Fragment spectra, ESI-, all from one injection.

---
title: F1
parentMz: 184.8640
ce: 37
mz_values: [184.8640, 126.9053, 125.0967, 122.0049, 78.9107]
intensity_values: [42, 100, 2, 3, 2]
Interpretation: Reads as inorganic or metal-containing ion. Retention 782 s.

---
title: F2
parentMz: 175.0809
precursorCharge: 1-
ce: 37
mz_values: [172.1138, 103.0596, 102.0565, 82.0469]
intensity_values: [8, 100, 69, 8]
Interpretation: Ion formula C7H12NO4-; adduct and structure open. The selected precursor is its M+1 isotope peak. Retention 790 s.

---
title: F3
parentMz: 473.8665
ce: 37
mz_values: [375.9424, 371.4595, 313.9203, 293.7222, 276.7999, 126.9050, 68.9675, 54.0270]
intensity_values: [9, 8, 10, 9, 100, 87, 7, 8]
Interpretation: Reads as inorganic or metal-containing ion. Retention 798 s.

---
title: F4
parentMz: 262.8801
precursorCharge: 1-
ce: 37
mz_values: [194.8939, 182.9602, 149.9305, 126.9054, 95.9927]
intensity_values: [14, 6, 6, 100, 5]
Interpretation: Reads as inorganic or metal-containing ion. Retention 805 s.

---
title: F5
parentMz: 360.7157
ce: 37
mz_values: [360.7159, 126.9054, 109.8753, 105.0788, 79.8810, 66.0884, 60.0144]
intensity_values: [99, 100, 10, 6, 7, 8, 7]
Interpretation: Reads as inorganic or metal-containing ion. Retention 810 s.

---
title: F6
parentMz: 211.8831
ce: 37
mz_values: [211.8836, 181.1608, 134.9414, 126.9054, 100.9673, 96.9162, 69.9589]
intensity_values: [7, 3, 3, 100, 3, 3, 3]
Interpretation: Reads as inorganic or metal-containing ion. Retention 814 s.

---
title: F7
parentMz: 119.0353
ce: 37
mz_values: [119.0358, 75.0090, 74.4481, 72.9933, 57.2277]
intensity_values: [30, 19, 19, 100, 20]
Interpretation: Ion formula C4H7O4-; adduct and structure open. Retention 815 s.
Assigned peaks: 72.9933 C2HO3- (C2H6O lost); 75.0090 C2H3O3- (C2H4O lost); 119.0358 precursor

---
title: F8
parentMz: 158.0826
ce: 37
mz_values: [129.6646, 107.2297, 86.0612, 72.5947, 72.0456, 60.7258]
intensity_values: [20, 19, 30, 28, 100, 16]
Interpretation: Likely formula C7H13NO3 ([M-H]-, ion C7H12NO3-). Retention 818 s.
Assigned peaks: 72.0456 C3H6NO- (C4H6O2 lost); 86.0612 C4H8NO- (C3H4O2 lost)

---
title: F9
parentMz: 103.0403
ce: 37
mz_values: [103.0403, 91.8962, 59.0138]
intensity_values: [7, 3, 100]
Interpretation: Ion formula C4H7O3-; adduct and structure open. This scan alone may not settle the call. Retention 830 s.
Assigned peaks: 59.0138 C2H3O2- (C2H4O lost); 103.0403 precursor

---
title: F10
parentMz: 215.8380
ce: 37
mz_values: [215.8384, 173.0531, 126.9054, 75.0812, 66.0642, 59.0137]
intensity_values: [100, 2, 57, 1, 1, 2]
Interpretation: Reads as inorganic or metal-containing ion. Retention 832 s.

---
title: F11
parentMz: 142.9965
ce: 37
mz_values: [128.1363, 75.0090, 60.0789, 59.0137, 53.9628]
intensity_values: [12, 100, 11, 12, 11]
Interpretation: No annotation. Retention 834 s.

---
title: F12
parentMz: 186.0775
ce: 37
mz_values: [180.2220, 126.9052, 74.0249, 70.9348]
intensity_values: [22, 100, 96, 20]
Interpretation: Likely formula C8H13NO4 ([M-H]-, ion C8H12NO4-). Retention 839 s.

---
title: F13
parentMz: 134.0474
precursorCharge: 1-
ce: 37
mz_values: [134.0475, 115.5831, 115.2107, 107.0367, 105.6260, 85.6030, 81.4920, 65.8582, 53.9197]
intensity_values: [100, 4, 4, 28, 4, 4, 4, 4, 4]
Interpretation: Ion formula C5H4N5-; adduct and structure open. This scan alone may not settle the call. Retention 846 s.

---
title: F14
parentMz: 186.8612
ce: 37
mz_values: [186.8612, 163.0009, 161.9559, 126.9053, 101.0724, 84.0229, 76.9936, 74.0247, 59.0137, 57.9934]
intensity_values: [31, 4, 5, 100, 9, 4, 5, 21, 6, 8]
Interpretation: No confident match or formula. The spectrum may be mixed. Retention 851 s.

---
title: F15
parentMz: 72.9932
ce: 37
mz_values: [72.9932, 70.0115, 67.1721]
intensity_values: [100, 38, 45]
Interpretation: Ion formula probably C2HO3-. Possibly formed in the source. Retention 853 s.

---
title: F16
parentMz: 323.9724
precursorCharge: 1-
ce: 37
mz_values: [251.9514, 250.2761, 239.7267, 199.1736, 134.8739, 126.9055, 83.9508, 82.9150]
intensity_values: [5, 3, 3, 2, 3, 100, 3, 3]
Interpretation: Reads as inorganic or metal-containing ion. Retention 855 s.

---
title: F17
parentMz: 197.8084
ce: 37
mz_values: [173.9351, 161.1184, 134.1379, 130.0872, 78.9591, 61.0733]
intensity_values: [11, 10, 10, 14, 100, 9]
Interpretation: Not annotated. The spectrum may be mixed. Retention 872 s.

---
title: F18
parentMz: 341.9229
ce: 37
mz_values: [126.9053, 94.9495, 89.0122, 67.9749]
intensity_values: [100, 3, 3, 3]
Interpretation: Reads as inorganic or metal-containing ion. Retention 874 s.

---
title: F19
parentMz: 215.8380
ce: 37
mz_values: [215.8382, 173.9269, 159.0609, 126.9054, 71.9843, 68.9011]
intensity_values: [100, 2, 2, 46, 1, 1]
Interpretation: Reads as inorganic or metal-containing ion. Retention 881 s.

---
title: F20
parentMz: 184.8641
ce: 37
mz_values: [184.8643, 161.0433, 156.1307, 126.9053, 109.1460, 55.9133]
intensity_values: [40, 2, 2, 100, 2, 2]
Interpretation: Reads as inorganic or metal-containing ion. Retention 882 s.

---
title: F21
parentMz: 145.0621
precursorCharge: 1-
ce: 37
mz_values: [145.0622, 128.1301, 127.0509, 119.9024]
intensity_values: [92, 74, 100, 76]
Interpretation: Ion formula C5H9N2O3-; adduct and structure open. Retention 899 s.

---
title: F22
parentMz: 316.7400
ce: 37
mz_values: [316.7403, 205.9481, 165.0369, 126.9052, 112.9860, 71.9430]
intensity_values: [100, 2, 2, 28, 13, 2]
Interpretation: Reads as inorganic or metal-containing ion. Retention 901 s.

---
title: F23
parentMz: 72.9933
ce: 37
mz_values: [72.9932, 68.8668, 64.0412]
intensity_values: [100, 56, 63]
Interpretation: Ion formula probably C2HO3-. Possibly formed in the source. Retention 903 s.

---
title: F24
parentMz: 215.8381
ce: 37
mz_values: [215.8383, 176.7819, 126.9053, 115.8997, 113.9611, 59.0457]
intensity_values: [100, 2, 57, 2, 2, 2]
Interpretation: Reads as inorganic or metal-containing ion. Retention 906 s.

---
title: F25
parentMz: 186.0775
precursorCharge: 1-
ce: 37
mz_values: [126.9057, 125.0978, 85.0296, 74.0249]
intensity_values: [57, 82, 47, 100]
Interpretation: Likely formula C8H13NO4 ([M-H]-, ion C8H12NO4-). Retention 910 s.
Assigned peaks: 74.0249 C2H4NO2-; 85.0296 C4H5O2-

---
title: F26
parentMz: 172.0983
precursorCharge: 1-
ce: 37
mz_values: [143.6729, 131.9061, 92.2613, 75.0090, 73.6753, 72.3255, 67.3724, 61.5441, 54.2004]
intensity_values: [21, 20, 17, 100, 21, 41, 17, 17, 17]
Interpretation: Ion formula C8H14NO3-; adduct and structure open. This scan alone may not settle the call. Much of the strong signal is not assigned to this ion. Retention 912 s.

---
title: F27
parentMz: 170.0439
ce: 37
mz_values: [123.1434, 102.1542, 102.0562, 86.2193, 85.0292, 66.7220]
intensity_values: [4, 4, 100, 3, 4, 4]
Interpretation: Ion formula probably C5H9NNaO4-. Another ion of the same compound would help confirm this. Retention 920 s.
Assigned peaks: 85.0292 C4H5O2- (CH4NNaO2 lost); 102.0562 C4H8NO2- (CHNaO2 lost)

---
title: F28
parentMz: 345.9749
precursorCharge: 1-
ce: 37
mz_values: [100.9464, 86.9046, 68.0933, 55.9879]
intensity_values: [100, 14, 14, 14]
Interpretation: Reads as inorganic or metal-containing ion. Retention 923 s.

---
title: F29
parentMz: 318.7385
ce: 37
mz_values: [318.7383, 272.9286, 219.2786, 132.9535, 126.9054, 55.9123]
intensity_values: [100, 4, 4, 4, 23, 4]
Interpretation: Reads as inorganic or metal-containing ion. Retention 932 s.

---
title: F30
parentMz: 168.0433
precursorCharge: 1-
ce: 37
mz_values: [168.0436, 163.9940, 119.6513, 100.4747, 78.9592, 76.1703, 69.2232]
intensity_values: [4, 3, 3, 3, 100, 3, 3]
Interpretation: Ion formula C4H11NO4P-; adduct and structure open. Another ion of the same compound would help confirm this. Retention 940 s.
Assigned peaks: 78.9592 O3P- (C4H11NO lost); 168.0436 precursor

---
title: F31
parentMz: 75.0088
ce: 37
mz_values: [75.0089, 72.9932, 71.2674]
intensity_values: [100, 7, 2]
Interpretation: Ion formula C2H3O3-; adduct and structure open. Possibly formed in the source. Retention 945 s.

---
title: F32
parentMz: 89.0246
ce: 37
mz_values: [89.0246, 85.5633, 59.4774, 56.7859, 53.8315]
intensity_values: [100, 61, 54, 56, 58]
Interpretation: Ion formula C3H5O3-; adduct and structure open. This scan alone may not settle the call. Much of the strong signal is not assigned to this ion. Retention 960 s.

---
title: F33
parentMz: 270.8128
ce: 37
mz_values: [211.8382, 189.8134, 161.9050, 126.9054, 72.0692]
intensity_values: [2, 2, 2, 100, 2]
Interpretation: Reads as inorganic or metal-containing ion. Retention 969 s.

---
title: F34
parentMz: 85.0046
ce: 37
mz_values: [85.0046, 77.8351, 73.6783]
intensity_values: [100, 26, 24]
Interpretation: Ion formula C2HN2O2-; adduct and structure open. This scan alone may not settle the call. Retention 977 s.

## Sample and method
Organism: Mus musculus
Acquired on: Thermo Q Exactive Plus Orbitrap
Preparation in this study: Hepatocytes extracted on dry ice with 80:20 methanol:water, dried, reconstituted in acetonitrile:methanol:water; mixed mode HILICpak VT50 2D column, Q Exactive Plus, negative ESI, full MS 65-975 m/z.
Genotype: GLS2 knockout
Time: 60 min after glutamine
Treatment: 5 mM glutamine resupply after glutamine-free medium
Material: primary hepatocytes
This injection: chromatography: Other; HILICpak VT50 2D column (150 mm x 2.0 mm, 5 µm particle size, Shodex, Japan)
Study: GLS2KO vs WT mouse hepatocytes
